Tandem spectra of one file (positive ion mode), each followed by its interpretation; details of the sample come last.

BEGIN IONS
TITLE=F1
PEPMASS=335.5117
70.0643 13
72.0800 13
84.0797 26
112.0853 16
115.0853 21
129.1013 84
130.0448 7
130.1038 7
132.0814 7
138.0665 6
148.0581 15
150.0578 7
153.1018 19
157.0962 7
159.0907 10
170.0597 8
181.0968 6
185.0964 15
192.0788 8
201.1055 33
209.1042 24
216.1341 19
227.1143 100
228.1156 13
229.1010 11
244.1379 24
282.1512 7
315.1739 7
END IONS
Small ions: 132.0814 C9H10N+, 115.0853 C5H11N2O+, 84.0797 C5H10N+, 72.0800 C4H10N+, 70.0643 C4H8N+. Formula: undetermined. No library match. Retention time: 45 s.

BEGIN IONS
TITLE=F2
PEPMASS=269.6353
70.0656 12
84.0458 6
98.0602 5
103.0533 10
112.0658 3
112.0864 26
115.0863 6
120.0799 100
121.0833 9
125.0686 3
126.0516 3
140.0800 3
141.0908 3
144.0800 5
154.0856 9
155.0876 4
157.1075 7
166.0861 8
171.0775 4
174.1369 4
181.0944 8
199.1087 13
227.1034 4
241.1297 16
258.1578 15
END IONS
Formula: undetermined. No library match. Retention time: 55 s.

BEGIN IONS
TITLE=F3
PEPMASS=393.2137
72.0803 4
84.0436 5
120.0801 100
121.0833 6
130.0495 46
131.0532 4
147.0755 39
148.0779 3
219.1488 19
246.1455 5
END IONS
[M+H]+ of C19H28N4O5; a weak lead is Val-Phe-Gln, CC(C)C(N)C(=O)NC(Cc1ccccc1)C(=O)NC(CCC(N)=O)C(=O)O or something close to it. Class: Polypeptides. Confidence 0.68. Retention time: 60 s.
Ranked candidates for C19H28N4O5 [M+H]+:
- Val-Phe-Gln, CC(C)C(N)C(=O)NC(Cc1ccccc1)C(=O)NC(CCC(N)=O)C(=O)O, p=68%
- Phe-Val-Gln, CC(C)C(NC(=O)C(N)Cc1ccccc1)C(=O)NC(CCC(N)=O)C(=O)O, p=10%
- other, p=22%
Assigned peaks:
- m/z 72.0803 C4H10N+
- m/z 84.0436 C4H6NO+
- m/z 130.0495 C5H8NO3+
- m/z 147.0755 C5H11N2O3+
- m/z 219.1488 C13H19N2O+
- m/z 246.1455 C10H20N3O4+

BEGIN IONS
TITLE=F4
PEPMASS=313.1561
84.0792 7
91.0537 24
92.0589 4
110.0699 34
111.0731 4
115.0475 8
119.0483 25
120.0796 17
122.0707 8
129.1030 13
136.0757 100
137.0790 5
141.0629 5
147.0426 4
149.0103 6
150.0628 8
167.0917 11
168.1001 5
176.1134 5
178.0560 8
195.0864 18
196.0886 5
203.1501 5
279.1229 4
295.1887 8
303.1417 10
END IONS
Ion C18H21N2O3+, likely [M+H]+ of C18H20N2O3; structure open. Confidence 0.76. Retention time: 80 s.
Assigned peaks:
- m/z 91.0537 C7H7+
- m/z 119.0483 C8H7O+
- m/z 136.0757 C8H10NO+

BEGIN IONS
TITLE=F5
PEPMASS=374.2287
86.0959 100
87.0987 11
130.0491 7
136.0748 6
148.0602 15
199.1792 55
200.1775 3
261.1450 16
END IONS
Best ion formula, uncertain: C17H32N3O6+. This scan alone may not settle the call. Confidence 0.73. Retention time: 116 s.
Ranked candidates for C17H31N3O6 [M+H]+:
- Leu-Leu-Glu, CC(C)CC(N)C(=O)NC(CC(C)C)C(=O)NC(CCC(=O)O)C(=O)O, p=6%
- Leu-Ile-Glu, CCC(C)C(NC(=O)C(N)CC(C)C)C(=O)NC(CCC(=O)O)C(=O)O, p=4%
- Ile-Leu-Glu, CCC(C)C(N)C(=O)NC(CC(C)C)C(=O)NC(CCC(=O)O)C(=O)O, p=3%
- Ile-Ile-Glu, CCC(C)C(N)C(=O)NC(C(=O)NC(CCC(=O)O)C(=O)O)C(C)CC, p=3%
- other, p=84%
Assigned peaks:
- m/z 86.0959 C5H12N+
- m/z 130.0491 C5H8NO3+
- m/z 136.0748 C8H10NO+
- m/z 148.0602 C5H10NO4+
- m/z 199.1792 C11H23N2O+
- m/z 261.1450 C11H21N2O5+

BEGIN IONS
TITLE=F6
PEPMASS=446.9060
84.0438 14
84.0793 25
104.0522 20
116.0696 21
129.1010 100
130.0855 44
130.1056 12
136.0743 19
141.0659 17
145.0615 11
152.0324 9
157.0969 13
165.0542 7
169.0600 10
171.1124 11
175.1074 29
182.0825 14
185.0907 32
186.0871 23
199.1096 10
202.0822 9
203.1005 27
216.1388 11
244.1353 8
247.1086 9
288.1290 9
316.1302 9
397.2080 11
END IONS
Small ions: 116.0696 C5H10NO2+, 84.0438 C4H6NO+. Formula: undetermined. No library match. Retention time: 124 s.

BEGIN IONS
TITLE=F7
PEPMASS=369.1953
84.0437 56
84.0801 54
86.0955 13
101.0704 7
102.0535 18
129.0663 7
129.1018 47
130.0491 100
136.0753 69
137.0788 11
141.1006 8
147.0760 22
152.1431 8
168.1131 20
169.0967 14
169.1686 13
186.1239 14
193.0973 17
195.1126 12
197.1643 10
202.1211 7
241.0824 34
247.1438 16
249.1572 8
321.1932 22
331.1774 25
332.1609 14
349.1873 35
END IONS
Neutral losses: HF to 349.1873. Small ions: 169.1686 C10H21N2+, 152.1431 C10H18N+, 101.0704 C4H9N2O+, 86.0955 C5H12N+, 84.0801 C5H10N+, 84.0437 C4H6NO+. Ranked ion formulas (unconfirmed): C20H25N4O3+ 0.10. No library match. Retention time: 131 s.

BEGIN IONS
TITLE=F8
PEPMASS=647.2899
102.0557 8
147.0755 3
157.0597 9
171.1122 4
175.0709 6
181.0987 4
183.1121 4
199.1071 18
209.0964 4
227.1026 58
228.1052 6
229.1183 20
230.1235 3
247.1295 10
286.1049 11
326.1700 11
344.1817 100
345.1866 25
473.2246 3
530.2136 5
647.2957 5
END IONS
Small ions: 102.0557 C4H8NO2+. Ranked ion formulas (unconfirmed): C38H39N4O6+ 0.11. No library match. Retention time: 136 s.

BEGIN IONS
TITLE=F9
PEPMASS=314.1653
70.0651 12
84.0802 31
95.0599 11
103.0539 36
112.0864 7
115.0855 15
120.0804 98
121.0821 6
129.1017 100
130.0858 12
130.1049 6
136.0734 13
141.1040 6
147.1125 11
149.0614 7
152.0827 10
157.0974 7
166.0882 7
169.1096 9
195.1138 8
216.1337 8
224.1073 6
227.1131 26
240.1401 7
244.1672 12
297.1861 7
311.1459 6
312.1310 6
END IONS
Small ions: 115.0855 C5H11N2O+, 103.0539 C8H7+, 95.0599 C5H7N2+, 84.0802 C5H10N+, 70.0651 C4H8N+. Formula: undetermined. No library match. Retention time: 140 s.

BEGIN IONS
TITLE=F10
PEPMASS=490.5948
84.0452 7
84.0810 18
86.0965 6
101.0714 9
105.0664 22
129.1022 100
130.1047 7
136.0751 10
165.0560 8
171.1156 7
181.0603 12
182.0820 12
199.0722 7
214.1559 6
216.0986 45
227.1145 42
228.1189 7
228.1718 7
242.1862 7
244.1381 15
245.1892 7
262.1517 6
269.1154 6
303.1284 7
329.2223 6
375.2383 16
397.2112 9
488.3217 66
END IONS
Small ions: 101.0714 C4H9N2O+, 86.0965 C5H12N+, 84.0810 C5H10N+, 84.0452 C4H6NO+. Formula: undetermined. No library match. Retention time: 141 s.

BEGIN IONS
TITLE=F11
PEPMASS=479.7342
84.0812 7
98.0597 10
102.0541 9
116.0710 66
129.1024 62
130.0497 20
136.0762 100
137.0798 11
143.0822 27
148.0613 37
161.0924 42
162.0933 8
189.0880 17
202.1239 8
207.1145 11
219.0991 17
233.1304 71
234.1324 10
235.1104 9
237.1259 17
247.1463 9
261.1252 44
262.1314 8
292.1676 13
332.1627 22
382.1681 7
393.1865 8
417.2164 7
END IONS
Small ions: 136.0762 C8H10NO+, 130.0497 C5H8NO3+, 116.0710 C5H10NO2+, 102.0541 C4H8NO2+, 84.0812 C5H10N+. Formula: undetermined. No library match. Retention time: 145 s.

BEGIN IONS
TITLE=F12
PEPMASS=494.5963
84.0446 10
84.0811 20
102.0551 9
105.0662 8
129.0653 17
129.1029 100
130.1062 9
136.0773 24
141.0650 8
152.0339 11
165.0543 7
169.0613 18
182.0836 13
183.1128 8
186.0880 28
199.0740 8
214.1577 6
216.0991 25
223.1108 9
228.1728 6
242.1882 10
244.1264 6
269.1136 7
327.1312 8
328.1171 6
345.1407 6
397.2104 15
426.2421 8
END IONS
Small ions: 129.0653 C5H9N2O2+, 102.0551 C4H8NO2+, 84.0811 C5H10N+, 84.0446 C4H6NO+. Formula: undetermined. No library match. Retention time: 146 s.

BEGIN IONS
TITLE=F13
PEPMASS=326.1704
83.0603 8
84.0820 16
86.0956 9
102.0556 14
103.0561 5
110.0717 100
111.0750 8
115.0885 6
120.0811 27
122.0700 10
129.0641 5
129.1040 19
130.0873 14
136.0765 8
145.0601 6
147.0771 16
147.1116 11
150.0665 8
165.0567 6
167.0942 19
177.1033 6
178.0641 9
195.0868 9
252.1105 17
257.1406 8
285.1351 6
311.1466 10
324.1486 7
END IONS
Small ions: 147.1116 C6H15N2O2+, 145.0601 C5H9N2O3+, 136.0765 C8H10NO+, 102.0556 C4H8NO2+, 86.0956 C5H12N+, 83.0603 C4H7N2+. Formula: undetermined. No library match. Retention time: 146 s.

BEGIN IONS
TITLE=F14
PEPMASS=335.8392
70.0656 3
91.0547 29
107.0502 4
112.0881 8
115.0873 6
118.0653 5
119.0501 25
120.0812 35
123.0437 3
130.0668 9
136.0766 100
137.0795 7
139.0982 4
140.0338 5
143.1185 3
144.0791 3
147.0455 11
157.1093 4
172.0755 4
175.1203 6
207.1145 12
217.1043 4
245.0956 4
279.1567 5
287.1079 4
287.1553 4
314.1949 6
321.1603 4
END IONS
Small ions: 118.0653 C8H8N+, 115.0873 C5H11N2O+, 91.0547 C7H7+. Formula: undetermined. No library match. Retention time: 149 s.

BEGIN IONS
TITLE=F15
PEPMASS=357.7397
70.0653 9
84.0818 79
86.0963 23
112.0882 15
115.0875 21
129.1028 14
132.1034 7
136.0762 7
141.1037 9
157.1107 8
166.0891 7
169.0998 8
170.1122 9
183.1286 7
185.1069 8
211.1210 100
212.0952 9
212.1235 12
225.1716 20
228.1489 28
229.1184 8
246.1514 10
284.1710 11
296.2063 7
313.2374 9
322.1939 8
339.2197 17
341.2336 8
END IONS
Small ions: 136.0762 C8H10NO+, 115.0875 C5H11N2O+, 86.0963 C5H12N+, 84.0818 C5H10N+, 70.0653 C4H8N+. Formula: undetermined. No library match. Retention time: 152 s.

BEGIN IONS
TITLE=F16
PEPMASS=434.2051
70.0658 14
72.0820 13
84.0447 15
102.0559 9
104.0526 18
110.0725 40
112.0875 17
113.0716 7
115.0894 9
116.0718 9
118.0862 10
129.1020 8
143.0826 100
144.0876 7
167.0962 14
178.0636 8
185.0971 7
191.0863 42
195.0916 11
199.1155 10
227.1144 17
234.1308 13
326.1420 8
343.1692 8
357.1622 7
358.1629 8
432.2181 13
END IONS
Small ions: 118.0862 C5H12NO2+, 113.0716 C5H9N2O+, 102.0559 C4H8NO2+, 84.0447 C4H6NO+, 70.0658 C4H8N+. Formula: undetermined. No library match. Retention time: 154 s.

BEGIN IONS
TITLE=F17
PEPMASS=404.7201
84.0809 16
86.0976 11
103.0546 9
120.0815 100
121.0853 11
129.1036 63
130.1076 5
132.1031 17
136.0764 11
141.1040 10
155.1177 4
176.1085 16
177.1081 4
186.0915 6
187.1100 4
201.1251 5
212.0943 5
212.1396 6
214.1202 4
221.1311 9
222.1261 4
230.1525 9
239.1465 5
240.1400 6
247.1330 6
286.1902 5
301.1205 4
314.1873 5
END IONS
Small ions: 136.0764 C8H10NO+, 103.0546 C8H7+, 84.0809 C5H10N+. Formula: undetermined. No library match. Retention time: 156 s.

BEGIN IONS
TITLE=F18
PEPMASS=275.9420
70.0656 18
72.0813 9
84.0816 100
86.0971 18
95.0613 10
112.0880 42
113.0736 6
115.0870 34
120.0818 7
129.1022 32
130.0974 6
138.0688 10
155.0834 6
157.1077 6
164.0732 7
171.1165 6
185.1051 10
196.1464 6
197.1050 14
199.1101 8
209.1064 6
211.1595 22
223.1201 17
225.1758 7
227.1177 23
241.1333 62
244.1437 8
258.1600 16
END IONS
Small ions: 72.0813 C4H10N+, 70.0656 C4H8N+. Formula: undetermined. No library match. Retention time: 157 s.

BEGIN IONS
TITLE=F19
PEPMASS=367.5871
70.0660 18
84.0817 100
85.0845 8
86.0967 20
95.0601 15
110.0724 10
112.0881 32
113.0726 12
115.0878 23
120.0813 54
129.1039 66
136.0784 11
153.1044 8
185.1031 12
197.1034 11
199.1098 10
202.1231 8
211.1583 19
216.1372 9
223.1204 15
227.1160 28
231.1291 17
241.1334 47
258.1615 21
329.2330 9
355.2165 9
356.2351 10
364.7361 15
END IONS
Small ions: 95.0601 C5H7N2+, 86.0967 C5H12N+, 84.0817 C5H10N+, 70.0660 C4H8N+. Formula: undetermined. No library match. Retention time: 158 s.

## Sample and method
Source: Mus musculus
Mass spectrometer: impact
Preparation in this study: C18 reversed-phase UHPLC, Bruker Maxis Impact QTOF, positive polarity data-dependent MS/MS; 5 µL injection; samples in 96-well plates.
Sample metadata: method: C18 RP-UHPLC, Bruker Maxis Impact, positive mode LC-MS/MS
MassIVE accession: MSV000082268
